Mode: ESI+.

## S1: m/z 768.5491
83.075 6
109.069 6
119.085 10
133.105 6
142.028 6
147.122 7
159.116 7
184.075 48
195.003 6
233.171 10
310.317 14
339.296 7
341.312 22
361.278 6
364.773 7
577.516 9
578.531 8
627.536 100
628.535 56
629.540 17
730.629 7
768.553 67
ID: By mass alone: 119.085 C9H11+. Retention 710 s.

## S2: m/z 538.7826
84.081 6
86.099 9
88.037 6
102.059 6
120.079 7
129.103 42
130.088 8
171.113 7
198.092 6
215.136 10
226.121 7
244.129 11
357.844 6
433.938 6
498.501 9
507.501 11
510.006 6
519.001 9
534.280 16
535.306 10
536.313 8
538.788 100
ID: By mass alone: 129.103 C6H13N2O+, 84.081 C5H10N+. Retention 139 s.

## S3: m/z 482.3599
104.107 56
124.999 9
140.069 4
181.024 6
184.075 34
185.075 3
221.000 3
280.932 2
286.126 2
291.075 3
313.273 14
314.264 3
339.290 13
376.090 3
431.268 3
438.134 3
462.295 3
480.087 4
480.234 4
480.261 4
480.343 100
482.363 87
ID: Ion formula C24H53NO6P+; adduct and structure open. This scan alone may not settle the call. Retention 450 s.

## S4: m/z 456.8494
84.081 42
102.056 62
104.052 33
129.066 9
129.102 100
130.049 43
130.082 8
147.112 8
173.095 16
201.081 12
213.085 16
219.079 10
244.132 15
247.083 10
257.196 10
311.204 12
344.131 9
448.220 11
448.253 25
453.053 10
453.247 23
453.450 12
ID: By mass alone: 129.066 C5H9N2O2+, 102.056 C4H8NO2+, 84.081 C5H10N+. Retention 130 s.

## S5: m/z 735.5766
97.028 7
105.066 6
184.056 6
224.999 6
243.742 5
251.141 6
339.226 7
343.197 35
361.207 8
363.204 5 C17H31O8+
379.200 7
379.283 100 C21H40NaO4+
380.293 13
381.292 5
398.767 6
400.190 5
428.006 6
433.826 7
435.250 14
503.243 5
545.599 9
691.155 5
ID: Ion formula probably C42H80NaO8+. This scan alone may not settle the call. Retention 567 s.

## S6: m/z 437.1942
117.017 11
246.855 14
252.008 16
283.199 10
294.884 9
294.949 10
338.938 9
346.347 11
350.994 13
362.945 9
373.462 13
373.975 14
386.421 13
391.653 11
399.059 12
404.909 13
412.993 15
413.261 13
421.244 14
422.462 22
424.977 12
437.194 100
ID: Ion formula probably C24H30NaO6+. Another ion of the same compound would help confirm this. Much of the strong signal is not assigned to this ion. Retention 348 s.

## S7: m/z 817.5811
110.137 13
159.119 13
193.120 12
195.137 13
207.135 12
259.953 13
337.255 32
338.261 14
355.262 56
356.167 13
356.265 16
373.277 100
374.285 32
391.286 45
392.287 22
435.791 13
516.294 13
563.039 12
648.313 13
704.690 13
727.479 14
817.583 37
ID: Ion formula probably C48H81O10+. This scan alone may not settle the call. Retention 295 s.

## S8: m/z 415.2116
79.055 3
81.033 3
85.031 3
91.054 6 C7H7+
107.082 3
115.055 3
119.058 6
119.086 100 C9H11+
120.091 4
135.081 26 C9H11O+
147.063 3
149.024 4
183.980 3
248.933 4
267.117 6
270.858 3
274.971 3
318.958 4
333.940 4
350.955 3
359.070 3
415.209 14 C22H32NaO6+ precursor
ID: Ion formula probably C22H32NaO6+. Likely class: Prenol lipids. Retention 345 s.
Ranked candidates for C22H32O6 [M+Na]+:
CC(=O)OCC(=CC(=O)O)CCC1C(C=O)=CC(O)C2C(C)(C)CCCC12C: 0.23
none of these: 0.77

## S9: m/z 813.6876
124.998 2
146.982 3
184.074 100 C5H15NO4P+
185.082 2
627.535 2
628.553 3
629.554 2
672.634 2
810.609 7
813.690 27 C47H94N2O6P+ precursor
ID: Likely formula C47H93N2O6P ([M+H]+, ion C47H94N2O6P+). Likely class: Sphingolipids. Retention 703 s.

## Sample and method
Sample origin: Mus musculus
Mass spectrometer: maXis
Preparation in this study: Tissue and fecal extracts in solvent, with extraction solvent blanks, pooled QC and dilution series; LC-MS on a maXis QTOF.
Material: small intestine
Title: CalTech murine model autism study
Keywords: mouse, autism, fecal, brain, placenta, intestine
